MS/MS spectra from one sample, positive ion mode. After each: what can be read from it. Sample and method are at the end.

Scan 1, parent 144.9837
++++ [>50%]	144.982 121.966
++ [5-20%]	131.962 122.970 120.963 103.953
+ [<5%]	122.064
Ion formula probably C5H2N2NaS+. This scan alone may not settle the call. RT 589 s.

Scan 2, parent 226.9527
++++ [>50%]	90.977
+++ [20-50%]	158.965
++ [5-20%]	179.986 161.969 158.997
Likely salt cluster ion: C3HO4F3Na3+. This scan alone may not settle the call. RT 589 s.

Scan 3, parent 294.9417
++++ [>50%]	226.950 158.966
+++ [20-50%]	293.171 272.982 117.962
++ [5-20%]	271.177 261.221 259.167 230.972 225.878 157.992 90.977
Likely salt cluster ion: C4H4O8Na5+. This scan alone may not settle the call. RT 589 s.

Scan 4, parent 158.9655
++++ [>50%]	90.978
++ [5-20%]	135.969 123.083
Likely salt cluster ion: C2H2O4Na3+. This scan alone may not settle the call. RT 592 s.

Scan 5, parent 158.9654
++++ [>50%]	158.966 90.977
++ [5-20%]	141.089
Likely salt cluster ion: C2H2O4Na3+. This scan alone may not settle the call. RT 593 s.

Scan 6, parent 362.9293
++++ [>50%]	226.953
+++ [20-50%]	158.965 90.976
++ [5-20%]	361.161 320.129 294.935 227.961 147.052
Reads as inorganic or metal-containing ion. RT 596 s.

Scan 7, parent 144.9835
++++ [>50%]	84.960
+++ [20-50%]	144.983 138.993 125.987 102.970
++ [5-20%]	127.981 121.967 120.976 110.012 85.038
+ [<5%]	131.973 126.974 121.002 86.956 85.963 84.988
Reads as inorganic or metal-containing ion. RT 599 s.

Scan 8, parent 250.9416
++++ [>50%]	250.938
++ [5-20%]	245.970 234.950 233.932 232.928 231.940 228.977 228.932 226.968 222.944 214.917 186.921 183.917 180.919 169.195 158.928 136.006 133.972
Ion formula probably C4H5NaO7PS+. This scan alone may not settle the call. RT 600 s.

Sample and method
Sample origin: Homo sapiens
MS platform: maXis
Preparation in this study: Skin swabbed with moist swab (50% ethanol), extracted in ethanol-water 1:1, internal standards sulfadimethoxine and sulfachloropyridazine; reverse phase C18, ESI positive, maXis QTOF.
Clinical group: healthy
Extract: ethanol-water 1:1
Material: facial skin swab
Method: C18 reverse phase, ESI positive, maXis
Study: Shiseido skin samples
